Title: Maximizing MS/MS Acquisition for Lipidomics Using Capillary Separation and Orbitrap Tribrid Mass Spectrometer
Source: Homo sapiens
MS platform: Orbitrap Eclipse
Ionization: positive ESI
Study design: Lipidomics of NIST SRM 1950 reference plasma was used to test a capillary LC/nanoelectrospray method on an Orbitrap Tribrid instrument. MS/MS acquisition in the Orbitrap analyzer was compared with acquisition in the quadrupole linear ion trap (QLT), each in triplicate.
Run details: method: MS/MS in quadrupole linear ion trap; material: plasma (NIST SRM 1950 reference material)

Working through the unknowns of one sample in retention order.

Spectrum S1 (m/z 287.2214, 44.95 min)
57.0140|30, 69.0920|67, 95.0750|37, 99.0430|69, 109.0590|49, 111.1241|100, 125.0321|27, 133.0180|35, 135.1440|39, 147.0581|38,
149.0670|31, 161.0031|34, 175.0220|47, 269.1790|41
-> Tentative composition C16H31O4+. Much of the strong signal is not assigned to this ion.

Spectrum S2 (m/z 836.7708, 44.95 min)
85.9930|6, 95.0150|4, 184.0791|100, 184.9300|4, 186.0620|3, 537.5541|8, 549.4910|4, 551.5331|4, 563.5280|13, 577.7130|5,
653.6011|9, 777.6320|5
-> Tentative composition C52H102NO6+. Much of the strong signal is not assigned to this ion.

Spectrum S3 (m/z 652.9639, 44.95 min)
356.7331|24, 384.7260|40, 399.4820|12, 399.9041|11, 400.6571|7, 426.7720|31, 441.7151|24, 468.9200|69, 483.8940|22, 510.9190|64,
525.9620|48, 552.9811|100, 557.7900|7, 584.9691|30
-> Reads as inorganic or metal-containing ion.

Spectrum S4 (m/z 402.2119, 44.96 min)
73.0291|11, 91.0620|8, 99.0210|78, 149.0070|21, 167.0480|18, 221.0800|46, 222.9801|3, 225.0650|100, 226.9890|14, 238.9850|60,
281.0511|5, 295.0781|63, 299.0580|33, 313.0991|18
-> Reads as siloxane background ion. A better scan would help confirm this.

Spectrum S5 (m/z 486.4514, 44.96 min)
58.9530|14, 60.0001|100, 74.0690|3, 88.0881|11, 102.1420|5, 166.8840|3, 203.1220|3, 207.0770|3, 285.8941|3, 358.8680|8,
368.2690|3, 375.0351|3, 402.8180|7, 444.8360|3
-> Tentative composition C29H60NO4+.

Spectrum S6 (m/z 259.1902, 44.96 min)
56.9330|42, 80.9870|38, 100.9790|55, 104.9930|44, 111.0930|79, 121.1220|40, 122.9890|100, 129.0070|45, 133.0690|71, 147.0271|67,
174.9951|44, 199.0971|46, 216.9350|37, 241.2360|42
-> No confident formula. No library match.

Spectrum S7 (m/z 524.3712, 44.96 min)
56.9700|3, 71.0470|3, 83.0551|3, 86.1061|7, 95.0501|3, 123.0941|4, 125.1291|3, 137.1391|3, 184.0370|100 (C4H11NO5P+), 237.1630|3,
341.3200|3, 359.1840|3, 489.4060|2, 506.3860|13
-> Tentative composition C26H55NO7P+. A better scan would help confirm this.

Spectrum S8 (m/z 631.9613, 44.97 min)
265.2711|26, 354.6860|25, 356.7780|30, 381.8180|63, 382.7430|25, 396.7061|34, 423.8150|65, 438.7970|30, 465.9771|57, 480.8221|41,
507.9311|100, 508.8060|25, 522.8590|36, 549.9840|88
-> Reads as inorganic or metal-containing ion.

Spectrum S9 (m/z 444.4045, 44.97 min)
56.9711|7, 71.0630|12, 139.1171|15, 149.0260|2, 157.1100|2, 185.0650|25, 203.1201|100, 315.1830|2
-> Tentative composition C26H54NO4+. A better scan would help confirm this. Much of the strong signal is not assigned to this ion.

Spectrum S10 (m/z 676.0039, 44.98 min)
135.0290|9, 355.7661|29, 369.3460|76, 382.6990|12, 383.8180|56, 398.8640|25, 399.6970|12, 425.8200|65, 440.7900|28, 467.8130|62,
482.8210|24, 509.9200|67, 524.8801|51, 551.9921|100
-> Reads as inorganic or metal-containing ion.

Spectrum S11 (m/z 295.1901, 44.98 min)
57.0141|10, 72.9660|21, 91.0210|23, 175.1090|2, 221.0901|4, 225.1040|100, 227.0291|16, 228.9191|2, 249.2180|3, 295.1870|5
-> Reads as siloxane background ion. A better scan would help confirm this.

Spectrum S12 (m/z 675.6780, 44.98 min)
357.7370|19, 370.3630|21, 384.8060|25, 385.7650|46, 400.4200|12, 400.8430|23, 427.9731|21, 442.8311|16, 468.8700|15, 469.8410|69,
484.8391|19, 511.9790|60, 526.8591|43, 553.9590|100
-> Reads as inorganic or metal-containing ion.

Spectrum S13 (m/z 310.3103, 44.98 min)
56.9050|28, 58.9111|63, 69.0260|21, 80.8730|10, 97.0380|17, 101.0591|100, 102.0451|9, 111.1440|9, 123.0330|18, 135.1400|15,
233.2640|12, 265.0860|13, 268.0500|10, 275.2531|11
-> Tentative composition C20H40NO+. Much of the strong signal is not assigned to this ion.

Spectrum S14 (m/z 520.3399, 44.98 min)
82.9331|5, 85.0551|9, 102.1270|93 (C6H16N+), 104.0751|68, 133.0180|5, 148.9810|7, 159.0171|8, 160.0111|9, 184.0591|100 (C8H10NO4+), 264.2120|7,
267.2620|5, 299.9890|8, 383.4000|9, 502.2930|13
-> Tentative composition C26H51NO7P+.

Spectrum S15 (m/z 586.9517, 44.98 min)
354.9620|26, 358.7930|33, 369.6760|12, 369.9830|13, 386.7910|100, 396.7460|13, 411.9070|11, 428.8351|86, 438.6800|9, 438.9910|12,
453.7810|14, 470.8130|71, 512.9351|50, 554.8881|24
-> Reads as inorganic or metal-containing ion.

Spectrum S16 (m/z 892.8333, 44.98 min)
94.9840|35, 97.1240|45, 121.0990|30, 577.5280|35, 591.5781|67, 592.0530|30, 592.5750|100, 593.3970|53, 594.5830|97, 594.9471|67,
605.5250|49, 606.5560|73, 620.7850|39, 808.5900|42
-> The ion is C56H110NO6+. Much of the strong signal is not assigned to this ion.

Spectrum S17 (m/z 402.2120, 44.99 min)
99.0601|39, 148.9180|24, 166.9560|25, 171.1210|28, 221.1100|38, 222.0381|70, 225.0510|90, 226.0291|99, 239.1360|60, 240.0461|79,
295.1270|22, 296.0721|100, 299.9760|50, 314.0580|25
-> Reads as siloxane background ion. A better scan would help confirm this.

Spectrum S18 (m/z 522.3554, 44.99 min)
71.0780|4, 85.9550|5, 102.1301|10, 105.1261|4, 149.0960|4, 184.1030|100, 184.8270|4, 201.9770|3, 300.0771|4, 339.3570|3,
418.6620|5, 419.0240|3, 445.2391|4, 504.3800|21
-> Tentative composition C26H53NO7P+. A better scan would help confirm this. Much of the strong signal is not assigned to this ion.

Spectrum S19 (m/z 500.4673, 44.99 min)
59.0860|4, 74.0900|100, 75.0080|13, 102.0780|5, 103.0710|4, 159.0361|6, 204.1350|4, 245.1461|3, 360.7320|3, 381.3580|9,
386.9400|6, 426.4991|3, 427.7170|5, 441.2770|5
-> Tentative composition C30H62NO4+. Much of the strong signal is not assigned to this ion.

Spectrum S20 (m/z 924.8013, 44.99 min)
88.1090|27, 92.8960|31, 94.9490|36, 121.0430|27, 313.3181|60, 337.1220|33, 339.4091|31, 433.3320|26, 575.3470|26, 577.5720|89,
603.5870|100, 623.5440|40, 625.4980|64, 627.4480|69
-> The ion is C59H106NO6+.

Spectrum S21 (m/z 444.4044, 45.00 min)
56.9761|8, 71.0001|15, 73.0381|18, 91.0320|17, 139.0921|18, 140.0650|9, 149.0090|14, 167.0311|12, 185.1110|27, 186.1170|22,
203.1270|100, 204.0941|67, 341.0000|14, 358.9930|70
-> Tentative composition C26H54NO4+. Much of the strong signal is not assigned to this ion.

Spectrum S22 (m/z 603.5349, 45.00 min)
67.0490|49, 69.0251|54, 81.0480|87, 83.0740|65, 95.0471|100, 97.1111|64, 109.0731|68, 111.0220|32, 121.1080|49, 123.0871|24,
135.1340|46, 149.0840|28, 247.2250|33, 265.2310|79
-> The ion is C39H71O4+. A better scan would help confirm this.

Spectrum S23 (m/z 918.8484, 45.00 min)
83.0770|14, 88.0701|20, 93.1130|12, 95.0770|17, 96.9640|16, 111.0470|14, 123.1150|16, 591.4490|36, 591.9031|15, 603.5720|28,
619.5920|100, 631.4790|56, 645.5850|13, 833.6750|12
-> Tentative composition C58H112NO6+. Much of the strong signal is not assigned to this ion.

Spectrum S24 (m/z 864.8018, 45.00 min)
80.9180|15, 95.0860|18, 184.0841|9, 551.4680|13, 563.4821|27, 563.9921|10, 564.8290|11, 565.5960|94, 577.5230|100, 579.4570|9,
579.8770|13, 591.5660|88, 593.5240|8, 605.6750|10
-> Tentative composition C54H106NO6+.

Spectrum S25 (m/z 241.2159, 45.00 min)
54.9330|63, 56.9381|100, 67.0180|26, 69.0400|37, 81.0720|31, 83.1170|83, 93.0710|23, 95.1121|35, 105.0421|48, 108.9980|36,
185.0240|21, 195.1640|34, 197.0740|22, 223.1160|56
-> Tentative composition C15H29O2+. A better scan would help confirm this. Much of the strong signal is not assigned to this ion.

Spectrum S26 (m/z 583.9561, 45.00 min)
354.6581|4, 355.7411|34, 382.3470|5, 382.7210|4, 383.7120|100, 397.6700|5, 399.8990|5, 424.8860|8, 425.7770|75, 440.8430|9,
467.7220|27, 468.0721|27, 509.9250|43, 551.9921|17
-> Reads as inorganic or metal-containing ion.

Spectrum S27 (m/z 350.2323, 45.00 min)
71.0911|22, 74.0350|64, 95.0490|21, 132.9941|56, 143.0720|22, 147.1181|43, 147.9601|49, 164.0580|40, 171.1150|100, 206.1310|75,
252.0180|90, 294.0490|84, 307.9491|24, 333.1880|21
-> Tentative composition C20H32NO4+. Much of the strong signal is not assigned to this ion.

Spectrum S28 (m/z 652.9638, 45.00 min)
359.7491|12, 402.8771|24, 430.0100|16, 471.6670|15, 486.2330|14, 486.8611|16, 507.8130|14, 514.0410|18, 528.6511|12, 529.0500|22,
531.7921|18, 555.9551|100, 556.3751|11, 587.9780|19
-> Reads as inorganic or metal-containing ion.

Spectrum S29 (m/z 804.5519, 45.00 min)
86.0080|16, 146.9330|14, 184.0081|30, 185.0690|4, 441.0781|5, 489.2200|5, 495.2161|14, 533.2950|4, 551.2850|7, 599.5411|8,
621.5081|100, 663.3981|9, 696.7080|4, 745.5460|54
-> Tentative composition C44H80NNaO8P+.
